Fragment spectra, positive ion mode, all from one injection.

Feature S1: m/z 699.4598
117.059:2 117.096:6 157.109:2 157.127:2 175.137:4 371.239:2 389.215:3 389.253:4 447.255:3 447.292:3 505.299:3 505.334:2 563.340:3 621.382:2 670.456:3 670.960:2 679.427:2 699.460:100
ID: Small ions: 157.109 C6H13N4O+. Observed at 519 s.

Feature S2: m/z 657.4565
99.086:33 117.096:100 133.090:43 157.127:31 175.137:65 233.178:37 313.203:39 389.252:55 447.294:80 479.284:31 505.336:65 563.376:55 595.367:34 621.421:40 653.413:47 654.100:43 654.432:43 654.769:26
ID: Ion formula probably C34H66NaO10+. This spectrum alone may not be enough to confirm it. Some main peaks are unassigned, so the spectrum may be mixed. Observed at 575 s.

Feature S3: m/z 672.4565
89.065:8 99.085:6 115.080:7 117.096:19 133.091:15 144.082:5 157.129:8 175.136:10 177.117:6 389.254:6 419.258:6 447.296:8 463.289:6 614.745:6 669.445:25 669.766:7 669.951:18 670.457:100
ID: Ion formula probably C32H66NO13+. This spectrum alone may not be enough to confirm it. Some main peaks are unassigned, so the spectrum may be mixed. Observed at 534 s.

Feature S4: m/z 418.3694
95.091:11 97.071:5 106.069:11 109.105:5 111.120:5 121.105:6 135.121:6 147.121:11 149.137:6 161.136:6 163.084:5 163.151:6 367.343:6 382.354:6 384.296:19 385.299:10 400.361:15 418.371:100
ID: Ion formula probably C27H48NO2+. Observed at 495 s.

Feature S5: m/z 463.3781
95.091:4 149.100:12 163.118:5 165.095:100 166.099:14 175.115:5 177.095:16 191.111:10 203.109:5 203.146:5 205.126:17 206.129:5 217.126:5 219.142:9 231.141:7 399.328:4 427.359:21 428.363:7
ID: Ion formula probably C29H51O4+. This ion alone may not settle the call. Some main peaks are unassigned, so the spectrum may be mixed. Observed at 499 s.

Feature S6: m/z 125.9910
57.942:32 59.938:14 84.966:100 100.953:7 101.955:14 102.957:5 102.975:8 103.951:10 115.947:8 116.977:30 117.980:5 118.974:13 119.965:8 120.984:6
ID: Likely inorganic or metal-containing ion. Observed at 744 s.

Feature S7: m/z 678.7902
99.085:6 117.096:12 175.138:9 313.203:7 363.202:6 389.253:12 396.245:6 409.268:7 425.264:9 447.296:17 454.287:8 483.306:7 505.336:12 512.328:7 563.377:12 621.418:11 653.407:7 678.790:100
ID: No confident match or formula. Observed at 589 s.

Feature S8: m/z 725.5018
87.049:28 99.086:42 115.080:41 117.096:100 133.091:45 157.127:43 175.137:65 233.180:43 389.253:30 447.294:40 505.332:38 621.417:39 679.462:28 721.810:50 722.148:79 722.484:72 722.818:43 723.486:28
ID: Precursor loses C2H6O to 679.462. Observed at 592 s.

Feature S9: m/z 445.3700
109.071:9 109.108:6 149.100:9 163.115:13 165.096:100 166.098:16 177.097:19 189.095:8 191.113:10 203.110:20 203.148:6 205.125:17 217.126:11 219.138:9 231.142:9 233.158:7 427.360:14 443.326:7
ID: Ion formula C29H49O3+; adduct and structure open. A better scan would help confirm this. Some main peaks are unassigned, so the spectrum may be mixed. Observed at 498 s.

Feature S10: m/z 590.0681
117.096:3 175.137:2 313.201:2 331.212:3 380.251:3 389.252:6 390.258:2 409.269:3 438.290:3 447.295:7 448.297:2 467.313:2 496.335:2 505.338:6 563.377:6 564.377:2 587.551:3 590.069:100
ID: Likely inorganic or metal-containing ion. A better scan would help confirm this. Observed at 606 s.

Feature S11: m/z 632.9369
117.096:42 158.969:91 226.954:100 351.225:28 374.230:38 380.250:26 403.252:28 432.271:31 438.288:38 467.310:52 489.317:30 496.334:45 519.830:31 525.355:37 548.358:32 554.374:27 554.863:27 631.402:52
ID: Likely inorganic or metal-containing ion. A better scan would help confirm this. Observed at 717 s.

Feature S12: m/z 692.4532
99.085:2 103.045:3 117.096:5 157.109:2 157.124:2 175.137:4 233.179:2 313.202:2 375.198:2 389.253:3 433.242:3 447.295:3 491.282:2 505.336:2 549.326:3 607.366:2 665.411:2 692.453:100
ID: Small ions: 157.124 C9H17O2+. Observed at 505 s.

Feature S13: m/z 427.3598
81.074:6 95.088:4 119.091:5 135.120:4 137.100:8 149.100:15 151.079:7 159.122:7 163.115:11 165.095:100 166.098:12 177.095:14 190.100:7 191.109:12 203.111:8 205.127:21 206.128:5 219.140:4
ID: Ion formula C29H47O2+; adduct and structure open. A better scan would help confirm this. Some main peaks are unassigned, so the spectrum may be mixed. Observed at 500 s.

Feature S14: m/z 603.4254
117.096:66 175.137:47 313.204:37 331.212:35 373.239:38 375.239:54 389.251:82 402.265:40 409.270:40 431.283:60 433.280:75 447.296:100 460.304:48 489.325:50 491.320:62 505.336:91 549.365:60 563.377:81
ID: Not annotated. Observed at 602 s.

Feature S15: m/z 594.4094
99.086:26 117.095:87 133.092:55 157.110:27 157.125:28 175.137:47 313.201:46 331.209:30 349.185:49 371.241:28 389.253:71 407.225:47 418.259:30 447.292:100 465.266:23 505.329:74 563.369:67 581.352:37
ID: Precursor loses CH5N to 563.369. Observed at 533 s.

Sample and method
Species: Mus musculus
Acquired on: impact
Sample: infection phase: post; treatment: Trypanosoma cruzi infection (CL+Luc); latitude and longitude as deposited: 32.84 N, 117.26 W; method: LC-MS C18 positive ESI, maXis Impact; time: day 35 post-infection; health: Chagas disease (infected); extract: 50% methanol; material: feces
Tags: Chagas, fecal, Trypanosoma cruzi
MassIVE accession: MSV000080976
